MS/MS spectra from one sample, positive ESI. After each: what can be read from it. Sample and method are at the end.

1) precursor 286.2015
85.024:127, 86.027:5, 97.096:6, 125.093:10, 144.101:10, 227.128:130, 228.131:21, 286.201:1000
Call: The ion is C15H28NO4+. A better scan would help confirm this. Retention 2.9 min.

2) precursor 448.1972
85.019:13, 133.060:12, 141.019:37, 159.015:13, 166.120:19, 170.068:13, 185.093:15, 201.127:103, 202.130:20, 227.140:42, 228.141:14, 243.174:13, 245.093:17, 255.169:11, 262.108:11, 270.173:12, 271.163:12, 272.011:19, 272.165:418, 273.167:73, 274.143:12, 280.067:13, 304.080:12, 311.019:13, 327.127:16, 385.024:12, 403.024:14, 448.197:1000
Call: C23H30NO8+; most likely C23H29NO8 as [M+H]+. No structure assigned. Retention 2.7 min.
Assigned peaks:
448.197 C23H30NO8+ (precursor)
272.165 C17H22NO2+
227.140 C16H19O+
201.127 C14H17O+
166.120 C10H16NO+
141.019 C6H5O4+

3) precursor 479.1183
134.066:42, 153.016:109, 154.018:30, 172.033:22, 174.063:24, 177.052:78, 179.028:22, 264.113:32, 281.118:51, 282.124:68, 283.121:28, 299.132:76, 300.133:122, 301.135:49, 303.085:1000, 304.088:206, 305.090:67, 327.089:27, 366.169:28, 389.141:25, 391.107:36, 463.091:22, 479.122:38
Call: Ion formula probably C22H23O12+. Retention 2.9 min.
Assigned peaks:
479.122 C22H23O12+ (precursor)
303.085 C16H15O6+
281.118 C18H17O3+
153.016 C7H5O4+

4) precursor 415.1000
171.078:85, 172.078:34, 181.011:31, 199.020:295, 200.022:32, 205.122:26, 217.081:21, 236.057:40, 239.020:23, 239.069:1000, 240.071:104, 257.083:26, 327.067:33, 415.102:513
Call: C19H20NaO9+; most likely C19H20O9 as [M+Na]+. No structure assigned. This ion alone may not settle the call. Retention 2.8 min.
Assigned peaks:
415.102 C19H20NaO9+ (precursor)
199.020 C6H8NaO6+

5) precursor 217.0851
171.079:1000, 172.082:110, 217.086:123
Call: C13H13O3+; most likely C13H12O3 as [M+H]+. No structure assigned. Retention 2.8 min.
Assigned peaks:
217.086 C13H13O3+ (precursor)
171.079 C12H11O+

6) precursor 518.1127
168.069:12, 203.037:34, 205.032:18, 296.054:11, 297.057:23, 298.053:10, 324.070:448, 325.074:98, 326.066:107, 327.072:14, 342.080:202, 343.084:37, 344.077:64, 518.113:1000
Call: [M+H]+ of C24H21ClFN3O7; a weak lead is 1-hydroxymidazolam beta-glucuronide, O=C(O)C1OC(OCc2ncc3n2-c2ccc(Cl)cc2C(c2ccccc2F)=NC3)C(O)C(O)C1O or something close to it. Class: Benzodiazepines. Retention 2.8 min.
Assigned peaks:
518.113 C24H22ClFN3O7+ (precursor)
342.080 C18H14ClFN3O+
Structure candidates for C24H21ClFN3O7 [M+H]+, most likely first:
0.67 1-hydroxymidazolam beta-glucuronide, O=C(O)C1OC(OCc2ncc3n2-c2ccc(Cl)cc2C(c2ccccc2F)=NC3)C(O)C(O)C1O
0.05 4-hydroxymidazolam beta-glucuronide, Cc1ncc2n1-c1ccc(Cl)cc1C(c1ccccc1F)=NC2OC1OC(C(=O)O)C(O)C(O)C1O
0.28 not listed

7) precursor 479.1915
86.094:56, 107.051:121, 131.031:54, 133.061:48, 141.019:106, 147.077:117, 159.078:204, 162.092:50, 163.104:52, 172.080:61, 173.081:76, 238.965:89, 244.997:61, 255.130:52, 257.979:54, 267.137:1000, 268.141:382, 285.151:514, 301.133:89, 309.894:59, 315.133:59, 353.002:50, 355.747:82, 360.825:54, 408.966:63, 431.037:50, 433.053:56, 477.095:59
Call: Ion formula probably C24H31O10+. Retention 2.7 min.

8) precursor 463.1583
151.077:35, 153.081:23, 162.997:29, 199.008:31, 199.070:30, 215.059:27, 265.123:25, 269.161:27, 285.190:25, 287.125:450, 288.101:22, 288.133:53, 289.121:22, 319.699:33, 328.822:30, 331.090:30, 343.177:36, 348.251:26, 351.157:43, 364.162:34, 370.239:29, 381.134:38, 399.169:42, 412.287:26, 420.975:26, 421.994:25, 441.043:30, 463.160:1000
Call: Ion formula probably C21H28NaO10+. A better scan would help confirm this. Retention 2.9 min.
Assigned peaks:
463.160 C21H28NaO10+ (precursor)
351.157 C20H24NaO4+
343.177 C17H27O7+
287.125 C15H20NaO4+
265.123 C18H17O2+
199.008 C4H7O9+

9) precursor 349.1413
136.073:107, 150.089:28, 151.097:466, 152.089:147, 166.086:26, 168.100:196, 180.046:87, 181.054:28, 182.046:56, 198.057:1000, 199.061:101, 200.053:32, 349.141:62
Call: Ion formula probably C20H22NaO4+. This ion alone may not settle the call. Some main peaks are unassigned, so the spectrum may be mixed. Retention 2.8 min.

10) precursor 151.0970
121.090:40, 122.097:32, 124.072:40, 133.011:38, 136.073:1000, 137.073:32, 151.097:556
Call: Ion formula probably C7H11N4+. Retention 2.8 min.

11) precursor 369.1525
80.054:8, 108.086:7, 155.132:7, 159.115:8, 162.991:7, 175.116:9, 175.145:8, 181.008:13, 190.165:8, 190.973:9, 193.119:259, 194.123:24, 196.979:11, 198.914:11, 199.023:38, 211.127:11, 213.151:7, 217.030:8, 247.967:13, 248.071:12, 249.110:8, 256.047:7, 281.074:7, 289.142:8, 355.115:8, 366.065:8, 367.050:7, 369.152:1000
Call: C16H26NaO8+; most likely C16H26O8 as [M+Na]+. No structure assigned. Retention 2.8 min.
Assigned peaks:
369.152 C16H26NaO8+ (precursor)
199.023 C8H7O6+
193.119 C10H18NaO2+
181.008 C6H6NaO5+

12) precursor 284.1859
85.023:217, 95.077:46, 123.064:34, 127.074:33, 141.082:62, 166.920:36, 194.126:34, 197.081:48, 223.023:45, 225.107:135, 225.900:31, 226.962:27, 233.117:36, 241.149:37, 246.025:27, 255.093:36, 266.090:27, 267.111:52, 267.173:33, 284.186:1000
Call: Ion formula probably C15H26NO4+. A better scan would help confirm this. Retention 2.7 min.

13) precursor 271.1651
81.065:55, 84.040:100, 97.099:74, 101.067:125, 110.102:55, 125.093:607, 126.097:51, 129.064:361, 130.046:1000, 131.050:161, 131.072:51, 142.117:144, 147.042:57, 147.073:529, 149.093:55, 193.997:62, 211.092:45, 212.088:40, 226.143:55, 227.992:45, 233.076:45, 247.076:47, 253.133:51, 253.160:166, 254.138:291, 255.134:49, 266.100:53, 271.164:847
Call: The ion is C13H23N2O4+. A better scan would help confirm this. Retention 2.8 min.

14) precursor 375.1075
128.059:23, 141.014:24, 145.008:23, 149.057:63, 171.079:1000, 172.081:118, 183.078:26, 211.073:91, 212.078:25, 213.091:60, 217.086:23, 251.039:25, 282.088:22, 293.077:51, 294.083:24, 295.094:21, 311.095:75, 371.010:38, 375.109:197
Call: Ion formula probably C19H19O8+. Retention 2.7 min.
Assigned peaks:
375.109 C19H19O8+ (precursor)
293.077 C18H13O4+
213.091 C14H13O2+
211.073 C14H11O2+
171.079 C12H11O+

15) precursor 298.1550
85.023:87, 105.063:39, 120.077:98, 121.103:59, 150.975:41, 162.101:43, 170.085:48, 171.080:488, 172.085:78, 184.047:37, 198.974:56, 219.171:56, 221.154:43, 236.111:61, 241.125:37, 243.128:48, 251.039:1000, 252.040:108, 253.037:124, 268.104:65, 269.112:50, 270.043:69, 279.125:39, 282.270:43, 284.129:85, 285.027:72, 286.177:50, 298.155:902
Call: Ion formula probably C17H20N3O2+. A better scan would help confirm this. Retention 2.7 min.

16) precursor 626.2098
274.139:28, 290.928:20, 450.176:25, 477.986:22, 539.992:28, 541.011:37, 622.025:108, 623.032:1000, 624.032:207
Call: The ion is C28H36NO15+. A better scan would help confirm this. Some main peaks are unassigned, so the spectrum may be mixed. Retention 2.7 min.

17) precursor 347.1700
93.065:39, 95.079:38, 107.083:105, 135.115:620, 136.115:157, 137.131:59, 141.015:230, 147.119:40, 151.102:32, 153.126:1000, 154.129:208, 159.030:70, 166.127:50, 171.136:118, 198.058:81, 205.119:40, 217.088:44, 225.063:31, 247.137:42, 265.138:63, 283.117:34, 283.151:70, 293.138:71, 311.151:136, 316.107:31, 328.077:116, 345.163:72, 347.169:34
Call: Ion formula probably C16H27O8+. Retention 2.8 min.
Assigned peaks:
347.169 C16H27O8+ (precursor)
293.138 C16H21O5+
283.151 C15H23O5+
171.136 C10H19O2+
153.126 C10H17O+
137.131 C10H17+
135.115 C10H15+

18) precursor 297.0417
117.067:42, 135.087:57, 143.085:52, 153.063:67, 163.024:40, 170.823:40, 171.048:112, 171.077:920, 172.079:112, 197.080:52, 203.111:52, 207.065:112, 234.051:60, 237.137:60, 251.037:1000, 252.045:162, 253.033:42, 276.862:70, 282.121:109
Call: Mass differences fit CH2O2 to 251.037. Small ions: 143.085 C11H11+. Retention 2.7 min.

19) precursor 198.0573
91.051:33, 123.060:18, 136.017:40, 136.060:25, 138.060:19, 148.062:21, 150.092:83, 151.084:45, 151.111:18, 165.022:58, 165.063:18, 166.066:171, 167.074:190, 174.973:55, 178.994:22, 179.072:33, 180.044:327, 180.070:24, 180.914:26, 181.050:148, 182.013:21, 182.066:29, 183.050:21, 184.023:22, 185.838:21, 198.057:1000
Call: The ion is C9H12NO2S+. A better scan would help confirm this. Retention 2.8 min.

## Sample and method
Organism or sample type: Homo sapiens
Mass spectrometer: maXis
Study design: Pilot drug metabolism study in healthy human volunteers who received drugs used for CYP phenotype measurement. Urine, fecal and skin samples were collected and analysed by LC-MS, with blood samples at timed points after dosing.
Material: urine
Clinical group: healthy
Dataset: DrugMetabolism
Tags: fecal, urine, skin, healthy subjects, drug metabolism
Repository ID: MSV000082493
